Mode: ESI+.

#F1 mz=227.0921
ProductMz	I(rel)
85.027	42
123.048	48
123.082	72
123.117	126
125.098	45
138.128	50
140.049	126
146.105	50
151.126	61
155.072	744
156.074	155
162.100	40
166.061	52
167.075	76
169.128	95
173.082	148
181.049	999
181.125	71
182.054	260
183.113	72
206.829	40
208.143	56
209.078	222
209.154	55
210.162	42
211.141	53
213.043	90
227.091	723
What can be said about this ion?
Likely formula C11H14O5 ([M+H]+, ion C11H15O5+). It comes off at 2.1 min.

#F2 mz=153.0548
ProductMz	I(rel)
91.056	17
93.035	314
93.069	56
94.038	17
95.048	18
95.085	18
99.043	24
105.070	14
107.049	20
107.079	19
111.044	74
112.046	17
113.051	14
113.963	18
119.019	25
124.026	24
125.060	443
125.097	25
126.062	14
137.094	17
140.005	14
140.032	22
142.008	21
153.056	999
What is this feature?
Likely formula C8H8O3 ([M+H]+, ion C8H9O3+). This scan alone may not settle the call. It comes off at 2.1 min.
Possible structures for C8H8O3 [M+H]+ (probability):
- Vanillin, COc1cc(C=O)ccc1O, p=35%
- 5-methoxy-4-oxocyclohexa-1,5-diene-1-carbaldehyde, COC1=CC(C=O)=CCC1=O, p=3%
- something else, p=62%

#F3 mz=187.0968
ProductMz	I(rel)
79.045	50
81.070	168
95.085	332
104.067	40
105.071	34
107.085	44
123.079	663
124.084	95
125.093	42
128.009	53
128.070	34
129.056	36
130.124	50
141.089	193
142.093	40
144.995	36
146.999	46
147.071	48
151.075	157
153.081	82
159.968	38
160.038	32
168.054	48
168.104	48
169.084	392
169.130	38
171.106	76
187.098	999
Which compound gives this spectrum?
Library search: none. No confident formula. Losses from the precursor: 2 H2O to 151.075. Low-mass fragments fit 95.085 C7H11+, 81.070 C6H9+. It comes off at 2.1 min.

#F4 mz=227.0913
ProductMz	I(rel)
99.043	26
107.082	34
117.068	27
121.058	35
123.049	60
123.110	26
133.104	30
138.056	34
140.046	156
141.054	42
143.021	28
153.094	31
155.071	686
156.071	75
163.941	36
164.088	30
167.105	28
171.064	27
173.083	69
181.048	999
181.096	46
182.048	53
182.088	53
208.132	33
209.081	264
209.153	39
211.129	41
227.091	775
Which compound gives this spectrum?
Assigned ions: 209.081 C11H13O4+, 155.071 C8H11O3+, 141.054 C7H9O3+. Likely formula C11H14O5 ([M+H]+, ion C11H15O5+). Likely class: Organooxygen compounds. It comes off at 2.1 min.
Possible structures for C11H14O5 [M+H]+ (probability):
- COc1cc(C(=O)CCO)cc(OC)c1O, p=33%
- 3-hydroxy-1-(2-hydroxy-4,5-dimethoxyphenyl)propan-1-one, COc1cc(O)c(C(=O)CCO)cc1OC, p=15%
- 3-hydroxy-1-(3-hydroxy-4,5-dimethoxyphenyl)propan-1-one, COc1cc(C(=O)CCO)cc(O)c1OC, p=6%
- 3-hydroxy-1-(2-hydroxy-4,6-dimethoxyphenyl)propan-1-one, COc1cc(O)c(C(=O)CCO)c(OC)c1, p=3%
- something else, p=43%

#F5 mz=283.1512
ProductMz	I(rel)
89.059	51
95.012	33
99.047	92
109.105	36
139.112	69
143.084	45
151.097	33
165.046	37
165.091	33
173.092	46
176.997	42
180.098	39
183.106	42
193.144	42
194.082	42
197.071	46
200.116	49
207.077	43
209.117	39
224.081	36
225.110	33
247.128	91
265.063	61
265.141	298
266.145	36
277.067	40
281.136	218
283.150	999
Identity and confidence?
Tentative composition C13H24NaO5+. This scan alone may not settle the call. It comes off at 2.2 min.

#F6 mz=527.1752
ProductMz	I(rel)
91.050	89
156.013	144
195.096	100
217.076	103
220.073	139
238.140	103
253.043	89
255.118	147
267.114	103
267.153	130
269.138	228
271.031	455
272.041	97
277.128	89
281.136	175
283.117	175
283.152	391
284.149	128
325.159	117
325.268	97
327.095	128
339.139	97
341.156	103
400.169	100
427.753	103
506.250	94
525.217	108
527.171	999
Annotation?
Tentative composition C22H32NaO13+. This scan alone may not settle the call. It comes off at 2.2 min.

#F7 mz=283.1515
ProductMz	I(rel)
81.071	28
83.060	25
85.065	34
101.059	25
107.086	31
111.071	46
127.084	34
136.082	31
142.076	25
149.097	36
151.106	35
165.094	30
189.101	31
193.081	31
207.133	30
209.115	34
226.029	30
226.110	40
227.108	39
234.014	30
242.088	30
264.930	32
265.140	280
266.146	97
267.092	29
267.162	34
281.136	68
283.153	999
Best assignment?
Fragments: 265.140 C13H22NaO4+, 149.097 C10H13O+, 85.065 C5H9O+. Tentative composition C13H24NaO5+. It comes off at 2.2 min.

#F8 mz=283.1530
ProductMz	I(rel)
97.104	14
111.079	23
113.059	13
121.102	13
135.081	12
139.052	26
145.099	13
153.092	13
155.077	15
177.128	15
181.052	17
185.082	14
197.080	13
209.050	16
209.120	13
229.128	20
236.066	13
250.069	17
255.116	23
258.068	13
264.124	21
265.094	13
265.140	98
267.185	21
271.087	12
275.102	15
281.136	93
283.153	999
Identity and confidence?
Tentative composition C15H23O5+. This scan alone may not settle the call. It comes off at 2.2 min.

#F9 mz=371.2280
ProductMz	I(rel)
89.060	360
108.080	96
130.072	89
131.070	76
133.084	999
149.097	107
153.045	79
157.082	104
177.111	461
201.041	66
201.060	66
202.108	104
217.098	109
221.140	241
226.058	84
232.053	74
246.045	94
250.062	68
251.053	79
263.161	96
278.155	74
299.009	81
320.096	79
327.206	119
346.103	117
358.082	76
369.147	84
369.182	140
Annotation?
Ion formula C16H35O9+; adduct and structure open. This scan alone may not settle the call. Some main peaks are unassigned, so the spectrum may be mixed. It comes off at 2.2 min.

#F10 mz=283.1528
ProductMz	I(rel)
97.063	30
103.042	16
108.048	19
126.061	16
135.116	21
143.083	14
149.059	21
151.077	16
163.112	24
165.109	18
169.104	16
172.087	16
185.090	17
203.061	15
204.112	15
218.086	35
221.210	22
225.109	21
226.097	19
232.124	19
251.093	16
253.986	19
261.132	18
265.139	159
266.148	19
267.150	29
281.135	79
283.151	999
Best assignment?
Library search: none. No confident formula. Low-mass fragments fit 172.087 C10H10N3+, 163.112 C11H15O+, 135.116 C10H15+. It comes off at 2.2 min.

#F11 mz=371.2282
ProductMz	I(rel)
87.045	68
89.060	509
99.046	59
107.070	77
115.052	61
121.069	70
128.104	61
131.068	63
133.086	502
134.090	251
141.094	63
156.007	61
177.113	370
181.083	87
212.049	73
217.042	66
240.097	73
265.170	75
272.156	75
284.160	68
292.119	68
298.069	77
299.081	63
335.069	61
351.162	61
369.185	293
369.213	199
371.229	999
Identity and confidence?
Fragment formulas: 177.113 C8H17O4+, 133.086 C6H13O3+, 107.070 C4H11O3+, 89.060 C4H9O2+. Tentative composition C16H35O9+. It comes off at 2.2 min.

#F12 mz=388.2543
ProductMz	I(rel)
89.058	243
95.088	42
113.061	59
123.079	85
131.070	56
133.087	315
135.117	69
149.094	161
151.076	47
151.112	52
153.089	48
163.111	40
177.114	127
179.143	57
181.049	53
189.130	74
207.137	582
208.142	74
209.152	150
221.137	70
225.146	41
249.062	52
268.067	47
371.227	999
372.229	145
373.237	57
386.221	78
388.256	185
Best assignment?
[M+NH4]+ of C16H34O9; best candidate, uncertain: Octaethylene glycol, OCCOCCOCCOCCOCCOCCOCCOCCO. This scan alone may not settle the call. It comes off at 2.2 min.
Possible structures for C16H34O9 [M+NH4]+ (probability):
- Octaethylene glycol, OCCOCCOCCOCCOCCOCCOCCOCCO, p=56%
- something else, p=44%

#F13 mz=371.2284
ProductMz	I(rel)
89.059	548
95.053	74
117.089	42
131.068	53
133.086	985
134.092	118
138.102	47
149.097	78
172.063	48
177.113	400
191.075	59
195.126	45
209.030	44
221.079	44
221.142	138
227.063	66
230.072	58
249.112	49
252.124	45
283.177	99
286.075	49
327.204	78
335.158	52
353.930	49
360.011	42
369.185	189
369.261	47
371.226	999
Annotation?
Tentative composition C16H35O9+. It comes off at 2.2 min.

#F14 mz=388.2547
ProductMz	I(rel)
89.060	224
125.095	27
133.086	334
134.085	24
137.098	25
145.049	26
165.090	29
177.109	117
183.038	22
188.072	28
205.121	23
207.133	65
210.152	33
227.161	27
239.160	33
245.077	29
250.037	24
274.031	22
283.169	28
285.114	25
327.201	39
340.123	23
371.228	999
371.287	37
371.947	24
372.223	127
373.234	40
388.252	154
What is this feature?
Likely Octaethylene glycol, OCCOCCOCCOCCOCCOCCOCCOCCO (C16H34O9, [M+NH4]+). Likely class: Organooxygen compounds. It comes off at 2.3 min.
Possible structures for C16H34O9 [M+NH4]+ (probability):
- Octaethylene glycol, OCCOCCOCCOCCOCCOCCOCCOCCO, p=87%
- something else, p=13%

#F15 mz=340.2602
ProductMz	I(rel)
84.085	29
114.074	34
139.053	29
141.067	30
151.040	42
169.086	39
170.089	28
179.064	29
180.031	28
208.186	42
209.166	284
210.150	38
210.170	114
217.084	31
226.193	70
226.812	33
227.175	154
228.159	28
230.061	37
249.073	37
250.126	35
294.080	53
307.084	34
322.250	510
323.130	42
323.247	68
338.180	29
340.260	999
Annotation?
Likely formula C18H33N3O3 ([M+H]+, ion C18H34N3O3+). This scan alone may not settle the call. It comes off at 2.3 min.

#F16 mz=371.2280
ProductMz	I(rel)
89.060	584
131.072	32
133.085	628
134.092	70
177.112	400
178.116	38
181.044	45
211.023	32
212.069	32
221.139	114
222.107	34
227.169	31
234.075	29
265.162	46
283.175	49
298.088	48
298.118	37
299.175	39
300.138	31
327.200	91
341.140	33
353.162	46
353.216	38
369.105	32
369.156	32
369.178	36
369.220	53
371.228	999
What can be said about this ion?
Likely Octaethylene glycol, OCCOCCOCCOCCOCCOCCOCCOCCO (C16H34O9, [M+H]+). Likely class: Organooxygen compounds. It comes off at 2.3 min.
Possible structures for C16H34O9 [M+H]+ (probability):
- Octaethylene glycol, OCCOCCOCCOCCOCCOCCOCCOCCO, p=82%
- something else, p=18%

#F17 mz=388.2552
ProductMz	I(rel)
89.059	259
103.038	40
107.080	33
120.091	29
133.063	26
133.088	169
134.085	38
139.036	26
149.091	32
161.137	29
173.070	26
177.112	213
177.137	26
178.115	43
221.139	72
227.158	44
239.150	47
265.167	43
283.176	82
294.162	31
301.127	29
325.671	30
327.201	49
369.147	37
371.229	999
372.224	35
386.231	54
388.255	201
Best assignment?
Main product ions: 371.229 C16H35O9+, 283.176 C12H27O7+, 177.112 C8H17O4+, 89.059 C4H9O2+. Likely Octaethylene glycol, OCCOCCOCCOCCOCCOCCOCCOCCO (C16H34O9, [M+NH4]+). Likely class: Organooxygen compounds. It comes off at 2.3 min.
Possible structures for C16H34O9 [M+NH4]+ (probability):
- Octaethylene glycol, OCCOCCOCCOCCOCCOCCOCCOCCO, p=86%
- something else, p=14%

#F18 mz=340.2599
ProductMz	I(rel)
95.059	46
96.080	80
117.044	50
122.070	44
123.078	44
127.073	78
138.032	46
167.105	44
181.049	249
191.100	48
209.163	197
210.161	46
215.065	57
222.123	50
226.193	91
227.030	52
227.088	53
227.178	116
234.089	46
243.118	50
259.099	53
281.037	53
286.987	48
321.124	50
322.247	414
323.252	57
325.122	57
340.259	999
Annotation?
Tentative composition C18H34N3O3+. This scan alone may not settle the call. It comes off at 2.3 min.

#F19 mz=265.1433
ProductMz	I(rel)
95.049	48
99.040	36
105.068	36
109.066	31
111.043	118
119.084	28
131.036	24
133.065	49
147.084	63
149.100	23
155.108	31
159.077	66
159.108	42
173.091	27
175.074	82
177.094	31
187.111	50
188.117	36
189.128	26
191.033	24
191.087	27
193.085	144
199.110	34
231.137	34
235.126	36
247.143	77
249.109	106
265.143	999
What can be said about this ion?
Fragments: 189.128 C13H17O+, 187.111 C13H15O+, 133.065 C9H9O+, 111.043 C6H7O2+, 95.049 C6H7O+. Ion formula C15H21O4+; adduct and structure open. It comes off at 2.3 min.
